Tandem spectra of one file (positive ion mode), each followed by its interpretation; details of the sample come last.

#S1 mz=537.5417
282.2822 1.000 C18H36NO+
299.3090 0.440 C18H39N2O+
281.2984 0.230 C18H37N2+
310.3136 0.189 C20H40NO+
254.2507 0.179 C16H32NO+
271.2774 0.079 C16H35N2O+
327.3402 0.070 C20H43N2O+
309.3294 0.043 C20H41N2+
253.2667 0.043 C16H33N2+
Result: C34H69N2O2+; most likely C34H68N2O2 as [M+H]+. No structure assigned. Likely class: Fatty Acyls. RT 67.4 min.
Possible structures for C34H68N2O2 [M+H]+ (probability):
  N-[2-(hexadecanoylamino)ethyl]hexadecanamide, CCCCCCCCCCCCCCCC(=O)NCCNC(=O)CCCCCCCCCCCCCCC: 0.30
  CCCCCCCCCCCCCCCCCC(=O)NCCNC(=O)CCCCCCCCCCCCC (in silico): 0.04
  something else: 0.66

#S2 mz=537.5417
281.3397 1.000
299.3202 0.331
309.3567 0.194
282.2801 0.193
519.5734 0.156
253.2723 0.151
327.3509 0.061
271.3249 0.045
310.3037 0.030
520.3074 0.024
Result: Composition C34H69N2O2+; not identified further. This scan alone may not settle the call. Some main peaks are unassigned, so the spectrum may be mixed. RT 67.4 min.

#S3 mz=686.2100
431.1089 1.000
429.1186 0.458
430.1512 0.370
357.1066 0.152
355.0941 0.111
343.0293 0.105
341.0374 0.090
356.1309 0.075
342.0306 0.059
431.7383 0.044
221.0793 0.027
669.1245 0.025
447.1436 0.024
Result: Reads as siloxane background ion. This scan alone may not settle the call. RT 67.5 min.

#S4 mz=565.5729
310.3139 1.000 C20H40NO+
282.2824 0.995 C18H36NO+
299.3092 0.586 C18H39N2O+
327.3405 0.560 C20H43N2O+
281.2985 0.298 C18H37N2+
309.3298 0.293 C20H41N2+
565.5723 0.068 C36H73N2O2+ precursor
Result: [M+H]+ of C36H72N2O2; probably N-[2-(hexadecanoylamino)ethyl]octadecanamide, CCCCCCCCCCCCCCCCCC(=O)NCCNC(=O)CCCCCCCCCCCCCCC or a near isomer. RT 67.5 min.
Possible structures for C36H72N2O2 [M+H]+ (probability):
  N-[2-(hexadecanoylamino)ethyl]octadecanamide, CCCCCCCCCCCCCCCCCC(=O)NCCNC(=O)CCCCCCCCCCCCCCC: 0.73
  something else: 0.27

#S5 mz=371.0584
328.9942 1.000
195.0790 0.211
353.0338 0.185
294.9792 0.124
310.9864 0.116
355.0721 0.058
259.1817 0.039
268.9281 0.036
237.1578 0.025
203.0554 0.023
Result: Reads as inorganic or metal-containing ion. This scan alone may not settle the call. RT 67.6 min.

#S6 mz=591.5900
309.3314 1.000 C20H41N2+
307.3329 0.995
327.3394 0.325 C20H43N2O+
325.3039 0.305
573.6170 0.240
310.3166 0.228 C20H40NO+
308.3152 0.211
591.5917 0.117 C38H75N2O2+ precursor
335.3568 0.036
281.2728 0.034
Result: [M+H]+ of C38H74N2O2; a weak lead is N-[2-[[(Z)-octadec-9-enoyl]amino]ethyl]octadecanamide, CCCCCCCCC=CCCCCCCCC(=O)NCCNC(=O)CCCCCCCCCCCCCCCCC or something close to it. This scan alone may not settle the call. RT 67.6 min.
Possible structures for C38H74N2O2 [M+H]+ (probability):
  N-[2-[[(Z)-octadec-9-enoyl]amino]ethyl]octadecanamide, CCCCCCCCC=CCCCCCCCC(=O)NCCNC(=O)CCCCCCCCCCCCCCCCC: 0.58
  something else: 0.42

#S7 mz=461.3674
149.0249 1.000 C8H5O3+
95.0866 0.238 C7H11+
123.1173 0.181 C9H15+
109.1025 0.157 C8H13+
370.0133 0.119
121.0655 0.118 C8H9O+
430.1088 0.117
146.0496 0.107
99.0090 0.106 C4H3O3+
184.0092 0.096
127.9040 0.095
162.8820 0.094
Result: C29H49O4+; most likely C29H48O4 as [M+H]+. No structure assigned. RT 67.7 min.
Possible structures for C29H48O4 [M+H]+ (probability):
  1-O-decyl 2-O-undecyl benzene-1,2-dicarboxylate, CCCCCCCCCCCOC(=O)c1ccccc1C(=O)OCCCCCCCCCC: 0.19
  2-henicosoxycarbonylbenzoic acid, CCCCCCCCCCCCCCCCCCCCCOC(=O)c1ccccc1C(=O)O: 0.07
  1-O-decyl 2-O-(9-methyldecyl) benzene-1,2-dicarboxylate, CCCCCCCCCCOC(=O)c1ccccc1C(=O)OCCCCCCCCC(C)C: 0.03
  something else: 0.71

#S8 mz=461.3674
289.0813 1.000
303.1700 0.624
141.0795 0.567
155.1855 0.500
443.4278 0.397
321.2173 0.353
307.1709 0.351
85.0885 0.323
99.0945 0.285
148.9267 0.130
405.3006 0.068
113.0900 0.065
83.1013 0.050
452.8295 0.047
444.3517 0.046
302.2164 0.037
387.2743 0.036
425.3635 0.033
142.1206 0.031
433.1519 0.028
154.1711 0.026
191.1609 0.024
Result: Composition C29H49O4+; not identified further. This scan alone may not settle the call. Some main peaks are unassigned, so the spectrum may be mixed. RT 67.7 min.

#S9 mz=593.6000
310.3137 1.000 C20H40NO+
327.3404 0.582 C20H43N2O+
309.3295 0.286 C20H41N2+
282.2823 0.175 C18H36NO+
299.3091 0.129 C18H39N2O+
338.3453 0.097 C22H44NO+
355.3723 0.062 C22H47N2O+
593.6045 0.051 C38H77N2O2+ precursor
281.2982 0.040
311.3170 0.028
337.3610 0.024
Result: [M+H]+ of C38H76N2O2; probably CCCCCCCCCCCCCCCCCC(=O)NCCNC(=O)CCCCCCCCCCCCCCCCC or a near isomer. Likely class: Fatty Acyls. RT 67.7 min.
Possible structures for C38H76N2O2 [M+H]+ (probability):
  CCCCCCCCCCCCCCCCCC(=O)NCCNC(=O)CCCCCCCCCCCCCCCCC: 0.73
  something else: 0.27

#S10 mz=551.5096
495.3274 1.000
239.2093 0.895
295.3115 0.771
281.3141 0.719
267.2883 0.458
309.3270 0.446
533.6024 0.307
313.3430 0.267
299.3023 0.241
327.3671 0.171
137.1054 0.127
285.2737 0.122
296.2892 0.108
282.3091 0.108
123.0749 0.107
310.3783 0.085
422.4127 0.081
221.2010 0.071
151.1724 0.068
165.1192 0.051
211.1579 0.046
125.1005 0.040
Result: Best ion formula, uncertain: C35H67O4+. This scan alone may not settle the call. Some main peaks are unassigned, so the spectrum may be mixed. RT 67.8 min.

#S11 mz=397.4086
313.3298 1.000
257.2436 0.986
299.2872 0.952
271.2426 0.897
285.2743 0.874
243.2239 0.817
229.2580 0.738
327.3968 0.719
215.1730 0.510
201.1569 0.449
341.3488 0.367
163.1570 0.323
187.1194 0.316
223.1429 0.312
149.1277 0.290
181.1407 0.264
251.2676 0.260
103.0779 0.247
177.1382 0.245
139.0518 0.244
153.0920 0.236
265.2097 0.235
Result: Best ion formula, uncertain: C26H53O2+. This scan alone may not settle the call. Some main peaks are unassigned, so the spectrum may be mixed. RT 67.9 min.

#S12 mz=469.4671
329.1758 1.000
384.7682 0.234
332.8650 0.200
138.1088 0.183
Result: Best ion formula, uncertain: C30H61O3+. Another ion of the same compound would help confirm this. RT 67.9 min.

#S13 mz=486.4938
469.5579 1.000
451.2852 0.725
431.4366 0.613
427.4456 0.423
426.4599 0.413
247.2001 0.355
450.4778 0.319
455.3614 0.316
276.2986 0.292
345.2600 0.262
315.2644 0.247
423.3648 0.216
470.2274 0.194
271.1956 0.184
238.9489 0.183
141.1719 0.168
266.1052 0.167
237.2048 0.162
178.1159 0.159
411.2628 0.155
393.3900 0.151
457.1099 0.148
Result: Best ion formula, uncertain: C30H64NO3+. This scan alone may not settle the call. RT 67.9 min.

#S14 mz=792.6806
264.2717 1.000 C18H34N+
282.2823 0.129 C18H36NO+
252.2716 0.126 C17H34N+
614.6299 0.046 C42H80NO+ loss of C6H10O6
184.0754 0.033
630.6260 0.026
265.2754 0.025
612.6149 0.024
Result: Probably HexCer 42:2;O2, C48H91NO8, as [M+H-H2O]+. RT 67.9 min.

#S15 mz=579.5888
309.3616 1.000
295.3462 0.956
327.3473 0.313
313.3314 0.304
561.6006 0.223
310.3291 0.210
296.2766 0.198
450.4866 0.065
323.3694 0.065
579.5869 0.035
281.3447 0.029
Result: Composition C37H75N2O2+; not identified further. This scan alone may not settle the call. Some main peaks are unassigned, so the spectrum may be mixed. RT 67.9 min.

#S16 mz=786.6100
184.0188 1.000 C7H7NO3P+
731.3099 0.170
645.6375 0.048
768.7626 0.036
727.5333 0.033
184.8679 0.028
Result: Best ion formula, uncertain: C44H85NO8P+. RT 68.0 min.

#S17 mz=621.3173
565.2559 1.000 C29H43O7P2+ loss of C4H8
509.2077 0.435
621.3152 0.289 C33H51O7P2+ precursor
335.1759 0.188
271.1941 0.134 C15H27O4+
433.1693 0.127 C23H31O4P2+ loss of C10H20O3
241.1937 0.064
279.0925 0.054
453.1387 0.046
565.9569 0.037
215.1183 0.036
Result: C33H51O7P2+; most likely C33H50O7P2 as [M+H]+. No structure assigned. Likely class: Benzene and substituted derivatives. This scan alone may not settle the call. RT 68.1 min.
Possible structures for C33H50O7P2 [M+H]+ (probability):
  CC(C)(C)c1ccc(OP2OCC3(CO2)COP(=O)(Oc2ccc(C(C)(C)C)cc2C(C)(C)C)OC3)c(C(C)(C)C)c1: 0.29
  CC(C)(C)c1ccc(OP2(=O)OCC3(CO2)COP(=O)(c2ccc(C(C)(C)C)cc2C(C)(C)C)OC3)c(C(C)(C)C)c1 (in silico): 0.03
  something else: 0.68

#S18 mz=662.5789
341.3085 1.000 C21H41O3+
203.1816 0.200 C15H23+
361.2769 0.149 C23H37O3+
269.2292 0.142 C20H29+
287.2400 0.127 C20H31O+
95.0867 0.112 C7H11+
119.0867 0.103 C9H11+
133.1026 0.089 C10H13+
121.1023 0.065 C9H13+
91.0553 0.062 C7H7+
105.0710 0.056 C8H9+
185.1341 0.054 C14H17+
97.1027 0.053 C7H13+
171.1197 0.051 C13H15+
93.0710 0.050 C7H9+
147.1187 0.050 C11H15+
117.0707 0.049 C9H9+
131.0870 0.048 C10H11+
109.1020 0.047 C8H13+
189.1663 0.047 C14H21+
175.1518 0.043 C13H19+
285.2828 0.039
Result: Best ion formula, uncertain: C41H76NO5+. RT 68.1 min.

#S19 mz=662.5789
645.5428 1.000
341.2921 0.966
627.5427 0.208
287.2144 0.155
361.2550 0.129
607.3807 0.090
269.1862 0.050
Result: Best ion formula, uncertain: C41H76NO5+. RT 68.1 min.

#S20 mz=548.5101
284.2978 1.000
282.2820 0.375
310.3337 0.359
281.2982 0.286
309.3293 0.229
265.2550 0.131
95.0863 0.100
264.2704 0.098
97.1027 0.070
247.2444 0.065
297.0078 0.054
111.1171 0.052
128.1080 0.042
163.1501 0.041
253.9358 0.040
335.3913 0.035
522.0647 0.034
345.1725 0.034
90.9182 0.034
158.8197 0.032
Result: Fragments with one fitting formula: 111.1171 C8H15+, 97.1027 C7H13+. RT 68.1 min.

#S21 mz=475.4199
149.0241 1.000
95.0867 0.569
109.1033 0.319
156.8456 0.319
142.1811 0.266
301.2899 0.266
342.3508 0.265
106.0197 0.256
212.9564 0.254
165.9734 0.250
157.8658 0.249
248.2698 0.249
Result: Best ion formula, uncertain: C31H55O3+. This scan alone may not settle the call. RT 68.3 min.

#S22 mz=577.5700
294.2552 1.000
560.5523 0.489 C37H70NO2+ loss of NH3
284.2746 0.429
282.2574 0.268
548.5562 0.091
505.4786 0.090 C32H61N2O2+ loss of C5H12
311.2780 0.080 C23H35+
559.5526 0.063
487.4932 0.044 C34H63O+ loss of C3H10N2O
265.1990 0.037
277.2670 0.030
517.4898 0.027
293.3450 0.026
296.2697 0.023
247.2891 0.022
Result: C37H73N2O2+; most likely C37H72N2O2 as [M+H]+. No structure assigned. This scan alone may not settle the call. RT 68.5 min.
Possible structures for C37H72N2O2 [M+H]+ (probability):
  CCCCCCCCC=CCCCCCCCC(=O)NCNC(=O)CCCCCCCCCCCCCCCCC (in silico): 0.10
  something else: 0.90

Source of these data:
Source: Mus musculus
Acquired on: LTQ Orbitrap Velos
Study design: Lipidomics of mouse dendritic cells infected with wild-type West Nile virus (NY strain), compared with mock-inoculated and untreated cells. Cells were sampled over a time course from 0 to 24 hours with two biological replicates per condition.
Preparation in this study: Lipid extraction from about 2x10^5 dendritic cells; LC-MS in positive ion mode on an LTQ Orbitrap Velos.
Time: 12 h
Treatment: West Nile virus wild type (WNV-NY)
Method: lipidomics, positive mode, LTQ Orbitrap Velos
Material: dendritic cells
Title: Mouse dendritic cell lipidome response to wild-type West Nile virus (WNV-NY)
